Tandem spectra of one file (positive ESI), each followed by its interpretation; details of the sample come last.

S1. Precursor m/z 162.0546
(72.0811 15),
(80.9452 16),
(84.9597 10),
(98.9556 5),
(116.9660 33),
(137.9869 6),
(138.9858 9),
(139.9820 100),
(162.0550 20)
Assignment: Composition C9H8NO2+; not identified further. A better scan would help confirm this. Some main peaks are unassigned, so the spectrum may be mixed. Retention 45 s.

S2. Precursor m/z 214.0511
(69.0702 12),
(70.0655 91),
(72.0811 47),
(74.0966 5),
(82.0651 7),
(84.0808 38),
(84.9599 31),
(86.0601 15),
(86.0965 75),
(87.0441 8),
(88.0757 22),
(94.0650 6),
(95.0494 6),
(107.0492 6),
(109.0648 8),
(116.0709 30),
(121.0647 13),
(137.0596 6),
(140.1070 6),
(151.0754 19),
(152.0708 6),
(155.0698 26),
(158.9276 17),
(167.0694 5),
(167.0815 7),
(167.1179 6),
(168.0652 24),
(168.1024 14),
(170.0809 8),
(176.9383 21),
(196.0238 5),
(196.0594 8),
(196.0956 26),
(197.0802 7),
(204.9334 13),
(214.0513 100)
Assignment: Tentatively 3-(2-acetamidoethylsulfanyl)propanoic acid, CC(=O)NCCSCCC(=O)O (C7H13NO3S, [M+Na]+). Another ion of the same compound would help confirm this. Confidence 0.60. Retention 47 s.
Peak assignments: 69.0702 = C5H9+; 70.0655 = C4H8N+; 72.0811 = C4H10N+; 74.0966 = C4H12N+; 82.0651 = C5H8N+; 84.0808 = C5H10N+; 86.0601 = C4H8NO+; 86.0965 = C5H12N+; 87.0441 = C4H7O2+; 88.0757 = C4H10NO+; 94.0650 = C6H8N+; 95.0494 = C6H7O+; 107.0492 = C7H7O+; 109.0648 = C7H9O+; 116.0709 = C5H10NO2+ (C2H3NaOS lost); 214.0513 = precursor

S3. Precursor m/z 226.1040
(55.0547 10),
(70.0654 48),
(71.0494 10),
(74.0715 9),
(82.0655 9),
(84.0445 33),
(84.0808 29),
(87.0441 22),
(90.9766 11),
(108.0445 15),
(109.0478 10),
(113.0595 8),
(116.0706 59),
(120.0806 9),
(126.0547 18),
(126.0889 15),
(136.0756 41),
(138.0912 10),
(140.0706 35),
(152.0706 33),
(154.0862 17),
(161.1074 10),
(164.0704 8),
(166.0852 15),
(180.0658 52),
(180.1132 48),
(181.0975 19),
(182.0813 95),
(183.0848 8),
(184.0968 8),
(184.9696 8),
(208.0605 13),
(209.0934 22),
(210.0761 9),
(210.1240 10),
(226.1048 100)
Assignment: Fragments with one fitting formula: 116.0706 C5H10NO2+, 87.0441 C4H7O2+, 84.0808 C5H10N+, 84.0445 C4H6NO+, 82.0655 C5H8N+, 74.0715 C2H8N3+, 71.0494 C4H7O+, 70.0654 C4H8N+, 55.0547 C4H7+. Retention 44 s.

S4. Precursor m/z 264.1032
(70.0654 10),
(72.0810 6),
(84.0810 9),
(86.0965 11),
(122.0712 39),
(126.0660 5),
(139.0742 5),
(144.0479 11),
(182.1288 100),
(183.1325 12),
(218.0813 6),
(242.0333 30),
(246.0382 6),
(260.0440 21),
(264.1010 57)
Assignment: Fragments with one fitting formula: 86.0965 C5H12N+, 84.0810 C5H10N+, 72.0810 C4H10N+, 70.0654 C4H8N+. Retention 43 s.

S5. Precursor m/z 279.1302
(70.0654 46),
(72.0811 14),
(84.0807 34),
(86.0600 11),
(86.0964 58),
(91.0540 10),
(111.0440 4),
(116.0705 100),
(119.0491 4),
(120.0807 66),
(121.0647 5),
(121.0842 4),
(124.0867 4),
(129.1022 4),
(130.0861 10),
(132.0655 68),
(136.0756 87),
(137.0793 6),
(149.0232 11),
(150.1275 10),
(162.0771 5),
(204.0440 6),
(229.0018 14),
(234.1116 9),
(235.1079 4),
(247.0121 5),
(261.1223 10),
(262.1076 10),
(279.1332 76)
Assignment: Fragments with one fitting formula: 150.1275 C10H16N+, 132.0655 C5H10NO3+, 120.0807 C8H10N+, 116.0705 C5H10NO2+, 91.0540 C7H7+, 86.0964 C5H12N+, 86.0600 C4H8NO+, 84.0807 C5H10N+, 72.0811 C4H10N+, 70.0654 C4H8N+. Tentative formulas, best first: C9H19N4O6+ (score 0.41, explains 78%). Retention 47 s.

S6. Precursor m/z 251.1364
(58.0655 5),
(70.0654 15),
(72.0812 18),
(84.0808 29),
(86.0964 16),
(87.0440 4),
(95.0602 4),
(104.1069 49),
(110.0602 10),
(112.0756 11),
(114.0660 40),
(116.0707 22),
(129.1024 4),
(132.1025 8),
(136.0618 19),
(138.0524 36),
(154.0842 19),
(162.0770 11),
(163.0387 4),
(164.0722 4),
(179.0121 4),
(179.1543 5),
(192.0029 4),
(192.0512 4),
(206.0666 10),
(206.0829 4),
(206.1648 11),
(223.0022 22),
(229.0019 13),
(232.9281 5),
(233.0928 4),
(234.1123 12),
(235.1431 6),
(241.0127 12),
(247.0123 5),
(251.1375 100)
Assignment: C11H20N2NaO3+; most likely C11H20N2O3 as [M+Na]+. No structure assigned. Likely class: Carboxylic acids and derivatives. A better scan would help confirm this. Confidence 0.84. Retention 45 s.
Peak assignments: 58.0655 = C3H8N+; 70.0654 = C4H8N+; 72.0812 = C4H10N+; 84.0808 = C5H10N+; 86.0964 = C5H12N+; 87.0440 = C4H7O2+; 95.0602 = C5H7N2+; 104.1069 = C5H14NO+; 110.0602 = C6H8NO+; 112.0756 = C6H10NO+; 116.0707 = C5H10NO2+; 129.1024 = C6H13N2O+; 132.1025 = C6H14NO2+; 138.0524 = C5H9NNaO2+; 154.0842 = C6H13NNaO2+ (C5H7NO lost); 251.1375 = precursor

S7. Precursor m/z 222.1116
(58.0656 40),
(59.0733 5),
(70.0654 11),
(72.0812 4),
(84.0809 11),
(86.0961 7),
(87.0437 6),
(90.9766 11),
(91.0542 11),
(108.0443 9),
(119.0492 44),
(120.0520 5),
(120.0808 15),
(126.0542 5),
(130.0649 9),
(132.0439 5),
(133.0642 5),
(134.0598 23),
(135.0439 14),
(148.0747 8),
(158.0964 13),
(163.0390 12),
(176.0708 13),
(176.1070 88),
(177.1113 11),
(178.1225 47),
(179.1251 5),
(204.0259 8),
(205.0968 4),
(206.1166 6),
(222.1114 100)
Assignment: C12H16NO3+; most likely C12H15NO3 as [M+H]+. No structure assigned. Confidence 0.88. Retention 44 s.
Peak assignments: 58.0656 = C3H8N+; 70.0654 = C4H8N+; 72.0812 = C4H10N+; 84.0809 = C5H10N+; 86.0961 = C5H12N+; 87.0437 = C4H7O2+; 91.0542 = C7H7+; 108.0443 = C6H6NO+; 119.0492 = C8H7O+; 120.0808 = C8H10N+; 126.0542 = C6H8NO2+ (C6H8O lost); 130.0649 = C9H8N+ (C3H8O3 lost); 132.0439 = C8H6NO+ (C4H10O2 lost); 133.0642 = C9H9O+ (C3H7NO2 lost); 134.0598 = C8H8NO+ (C4H8O2 lost); 135.0439 = C8H7O2+ (C4H9NO lost); 148.0747 = C9H10NO+ (C3H6O2 lost); 158.0964 = C11H12N+ (CH2O2 + H2O lost); 163.0390 = C9H7O3+ (C3H9N lost); 176.0708 = C10H10NO2+ (C2H6O lost); 176.1070 = C11H14NO+ (CH2O2 lost); 178.1225 = C11H16NO+ (CO2 lost); 222.1114 = precursor

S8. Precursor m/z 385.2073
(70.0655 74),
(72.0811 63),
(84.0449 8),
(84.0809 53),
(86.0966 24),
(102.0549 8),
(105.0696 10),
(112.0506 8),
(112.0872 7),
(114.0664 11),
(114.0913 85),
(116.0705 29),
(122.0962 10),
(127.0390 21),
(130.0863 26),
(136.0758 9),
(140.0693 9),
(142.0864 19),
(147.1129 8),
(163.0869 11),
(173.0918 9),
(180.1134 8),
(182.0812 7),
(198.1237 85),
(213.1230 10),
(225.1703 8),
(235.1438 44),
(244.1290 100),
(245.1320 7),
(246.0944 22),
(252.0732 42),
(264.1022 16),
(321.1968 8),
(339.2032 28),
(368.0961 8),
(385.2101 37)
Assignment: Neutral losses: CH2O2 to 339.2032. Fragments with one fitting formula: 173.0918 C7H13N2O3+, 147.1129 C6H15N2O2+, 142.0864 C7H12NO2+, 122.0962 C8H12N+, 116.0705 C5H10NO2+, 105.0696 C8H9+, 102.0549 C4H8NO2+, 86.0966 C5H12N+, 84.0809 C5H10N+, 84.0449 C4H6NO+, 72.0811 C4H10N+, 70.0655 C4H8N+. Tentative formulas, best first: C17H29N4O6+ (score 0.39, explains 97%). Retention 42 s.

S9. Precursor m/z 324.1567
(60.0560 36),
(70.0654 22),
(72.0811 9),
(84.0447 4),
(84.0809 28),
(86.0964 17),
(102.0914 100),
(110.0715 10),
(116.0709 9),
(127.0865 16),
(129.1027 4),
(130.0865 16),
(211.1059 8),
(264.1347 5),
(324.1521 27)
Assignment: Best ion formula, uncertain: C15H22N3O5+. Confidence 0.70. Retention 46 s.
Peak assignments: 70.0654 = C4H8N+; 72.0811 = C4H10N+; 84.0447 = C4H6NO+; 84.0809 = C5H10N+; 86.0964 = C5H12N+; 102.0914 = C5H12NO+; 110.0715 = C5H8N3+; 116.0709 = C5H10NO2+; 127.0865 = C6H11N2O+; 129.1027 = C6H13N2O+; 130.0865 = C6H12NO2+; 264.1347 = C13H18N3O3+ (C2H4O2 lost); 324.1521 = precursor

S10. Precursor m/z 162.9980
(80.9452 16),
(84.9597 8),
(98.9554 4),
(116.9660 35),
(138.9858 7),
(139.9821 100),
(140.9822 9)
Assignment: Likely inorganic or metal-containing ion. Confidence 0.80. Retention 47 s.

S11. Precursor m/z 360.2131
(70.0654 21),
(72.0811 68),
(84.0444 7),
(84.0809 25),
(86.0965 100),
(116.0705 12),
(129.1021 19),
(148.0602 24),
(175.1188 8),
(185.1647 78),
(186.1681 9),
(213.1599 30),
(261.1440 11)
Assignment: [M+H]+ of C16H29N3O6; a weak lead is Leu-Val-Glu, CC(C)CC(N)C(=O)NC(C(=O)NC(CCC(=O)O)C(=O)O)C(C)C or something close to it. Likely class: Polypeptides. Confidence 0.51. Retention 46 s.
Chance of each structure for C16H29N3O6 [M+H]+: Val-Ile-Glu, CCC(C)C(NC(=O)C(N)C(C)C)C(=O)NC(CCC(=O)O)C(=O)O: 6%; Leu-Val-Glu, CC(C)CC(N)C(=O)NC(C(=O)NC(CCC(=O)O)C(=O)O)C(C)C: 4%; Ile-Val-Glu, CCC(C)C(N)C(=O)NC(C(=O)NC(CCC(=O)O)C(=O)O)C(C)C: 4%; none of these: 86%
Peak assignments: 70.0654 = C4H8N+; 72.0811 = C4H10N+; 84.0444 = C4H6NO+; 84.0809 = C5H10N+; 86.0965 = C5H12N+; 116.0705 = C5H10NO2+; 129.1021 = C6H13N2O+; 148.0602 = C5H10NO4+; 185.1647 = C10H21N2O+; 213.1599 = C11H21N2O2+; 261.1440 = C11H21N2O5+ (C5H9NO lost)

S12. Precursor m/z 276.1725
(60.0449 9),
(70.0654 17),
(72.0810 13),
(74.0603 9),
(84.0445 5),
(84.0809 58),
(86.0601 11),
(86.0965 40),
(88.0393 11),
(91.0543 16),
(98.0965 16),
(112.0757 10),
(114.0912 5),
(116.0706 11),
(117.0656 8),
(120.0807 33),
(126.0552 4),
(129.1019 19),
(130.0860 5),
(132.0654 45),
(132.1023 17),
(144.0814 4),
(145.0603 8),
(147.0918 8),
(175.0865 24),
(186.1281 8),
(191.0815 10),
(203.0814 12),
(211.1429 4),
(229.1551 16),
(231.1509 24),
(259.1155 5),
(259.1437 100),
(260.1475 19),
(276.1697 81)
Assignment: Best ion formula, uncertain: C15H22N3O2+. Confidence 0.74. Retention 41 s.
Peak assignments: 60.0449 = C2H6NO+; 70.0654 = C4H8N+; 72.0810 = C4H10N+; 74.0603 = C3H8NO+; 84.0445 = C4H6NO+; 84.0809 = C5H10N+; 86.0601 = C4H8NO+; 86.0965 = C5H12N+; 88.0393 = C3H6NO2+; 91.0543 = C7H7+; 98.0965 = C6H12N+; 112.0757 = C6H10NO+; 114.0912 = C6H12NO+; 116.0706 = C5H10NO2+; 117.0656 = C4H9N2O2+; 120.0807 = C8H10N+; 126.0552 = C6H8NO2+; 129.1019 = C6H13N2O+; 130.0860 = C6H12NO2+; 132.1023 = C6H14NO2+; 144.0814 = C10H10N+; 147.0918 = C9H11N2+; 175.0865 = C10H11N2O+; 186.1281 = C13H16N+ (C2H6N2O2 lost); 191.0815 = C10H11N2O2+ (C5H11N lost); 203.0814 = C11H11N2O2+ (C4H11N lost); 211.1429 = C11H19N2O2+ (C4H3N lost); 259.1437 = C15H19N2O2+ (NH3 lost); 276.1697 = precursor

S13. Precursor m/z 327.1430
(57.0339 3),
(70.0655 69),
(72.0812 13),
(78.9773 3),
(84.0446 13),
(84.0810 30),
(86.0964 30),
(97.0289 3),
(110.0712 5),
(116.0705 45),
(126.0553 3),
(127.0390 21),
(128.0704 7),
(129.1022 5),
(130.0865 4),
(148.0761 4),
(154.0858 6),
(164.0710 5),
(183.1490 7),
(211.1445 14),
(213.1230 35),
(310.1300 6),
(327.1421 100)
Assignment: Fragments with one fitting formula: 130.0865 C6H12NO2+, 116.0705 C5H10NO2+, 86.0964 C5H12N+, 84.0810 C5H10N+, 84.0446 C4H6NO+, 72.0812 C4H10N+, 70.0655 C4H8N+. Retention 46 s.

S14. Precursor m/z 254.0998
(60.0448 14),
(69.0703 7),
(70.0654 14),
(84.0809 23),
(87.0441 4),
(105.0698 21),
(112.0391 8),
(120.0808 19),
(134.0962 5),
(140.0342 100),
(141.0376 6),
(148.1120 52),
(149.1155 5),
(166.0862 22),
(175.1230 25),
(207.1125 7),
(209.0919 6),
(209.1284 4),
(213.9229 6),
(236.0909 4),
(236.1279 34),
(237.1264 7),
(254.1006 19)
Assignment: C10H17NNaO5+; most likely C10H17NO5 as [M+Na]+. No structure assigned. Likely class: Carboxylic acids and derivatives. Another ion of the same compound would help confirm this. Confidence 0.84. Retention 47 s.
Peak assignments: 60.0448 = C2H6NO+; 69.0703 = C5H9+; 70.0654 = C4H8N+; 84.0809 = C5H10N+; 87.0441 = C4H7O2+; 105.0698 = C8H9+; 112.0391 = C5H6NO2+; 120.0808 = C8H10N+; 134.0962 = C9H12N+; 140.0342 = C6H6NO3+; 166.0862 = C9H12NO2+ (CH5NaO3 lost); 254.1006 = precursor

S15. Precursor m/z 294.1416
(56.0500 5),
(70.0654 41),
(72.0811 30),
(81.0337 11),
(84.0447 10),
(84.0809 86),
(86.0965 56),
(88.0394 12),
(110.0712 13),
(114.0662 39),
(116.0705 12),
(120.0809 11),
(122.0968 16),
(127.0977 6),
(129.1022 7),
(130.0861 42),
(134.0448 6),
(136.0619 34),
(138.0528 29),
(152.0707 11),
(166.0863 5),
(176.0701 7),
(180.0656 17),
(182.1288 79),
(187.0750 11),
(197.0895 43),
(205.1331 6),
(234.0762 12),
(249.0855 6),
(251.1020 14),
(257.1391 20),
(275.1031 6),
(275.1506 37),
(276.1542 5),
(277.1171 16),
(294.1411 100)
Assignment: C12H21N3NaO4+; most likely C12H21N3O4 as [M+Na]+. No structure assigned. Another ion of the same compound would help confirm this. Confidence 0.90. Retention 41 s.
Peak assignments: 56.0500 = C3H6N+; 70.0654 = C4H8N+; 72.0811 = C4H10N+; 81.0337 = C5H5O+; 84.0447 = C4H6NO+; 84.0809 = C5H10N+; 86.0965 = C5H12N+; 88.0394 = C3H6NO2+; 110.0712 = C5H8N3+; 114.0662 = C4H8N3O+; 120.0809 = C8H10N+; 122.0968 = C8H12N+; 129.1022 = C6H13N2O+; 130.0861 = C6H12NO2+; 134.0448 = C4H8NO4+; 138.0528 = C5H9NNaO2+; 152.0707 = C8H10NO2+; 166.0863 = C9H12NO2+; 176.0701 = C10H10NO2+; 180.0656 = C9H10NO3+; 182.1288 = C9H16N3O+; 197.0895 = C7H14N2NaO3+ (C5H7NO lost); 205.1331 = C12H17N2O+ (H4NNaO3 lost); 249.0855 = C10H14N2NaO4+ (C2H7N lost); 277.1171 = C12H18N2NaO4+ (NH3 lost); 294.1411 = precursor

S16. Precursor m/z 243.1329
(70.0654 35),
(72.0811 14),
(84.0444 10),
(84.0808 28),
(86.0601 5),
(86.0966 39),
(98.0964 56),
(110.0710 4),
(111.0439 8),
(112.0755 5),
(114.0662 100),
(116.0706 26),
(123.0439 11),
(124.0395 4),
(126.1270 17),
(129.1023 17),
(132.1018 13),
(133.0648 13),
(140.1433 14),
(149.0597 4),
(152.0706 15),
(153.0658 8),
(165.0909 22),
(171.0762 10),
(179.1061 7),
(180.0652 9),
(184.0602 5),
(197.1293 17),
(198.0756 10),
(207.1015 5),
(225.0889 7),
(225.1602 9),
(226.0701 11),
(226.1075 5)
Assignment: Composition C11H19N2O4+; not identified further. Confidence 0.99. Retention 45 s.
Peak assignments: 70.0654 = C4H8N+; 72.0811 = C4H10N+; 84.0444 = C4H6NO+; 84.0808 = C5H10N+; 86.0601 = C4H8NO+; 86.0966 = C5H12N+; 98.0964 = C6H12N+; 111.0439 = C6H7O2+; 112.0755 = C6H10NO+; 123.0439 = C7H7O2+; 124.0395 = C6H6NO2+; 126.1270 = C8H16N+; 129.1023 = C6H13N2O+; 132.1018 = C6H14NO2+; 133.0648 = C9H9O+; 140.1433 = C9H18N+; 149.0597 = C9H9O2+ (C2H10N2O2 lost); 152.0706 = C8H10NO2+ (C3H9NO2 lost); 153.0658 = C7H9N2O2+ (C4H10O2 lost); 165.0909 = C10H13O2+ (CH6N2O2 lost); 171.0762 = C7H11N2O3+ (C4H8O lost); 180.0652 = C9H10NO3+ (C2H9NO lost); 184.0602 = C8H10NO4+ (C3H9N lost); 197.1293 = C10H17N2O2+ (CH2O2 lost); 198.0756 = C9H12NO4+ (C2H7N lost); 226.1075 = C11H16NO4+ (NH3 lost)

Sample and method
Sample origin: Mus musculus
Instrument: Q Exactive
Preparation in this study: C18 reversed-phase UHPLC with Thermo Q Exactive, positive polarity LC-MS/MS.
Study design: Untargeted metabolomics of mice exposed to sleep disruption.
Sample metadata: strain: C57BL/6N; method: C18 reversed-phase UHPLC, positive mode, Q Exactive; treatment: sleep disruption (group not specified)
Title: ONR MouseStudy
Tags: Sleep disruption
MassIVE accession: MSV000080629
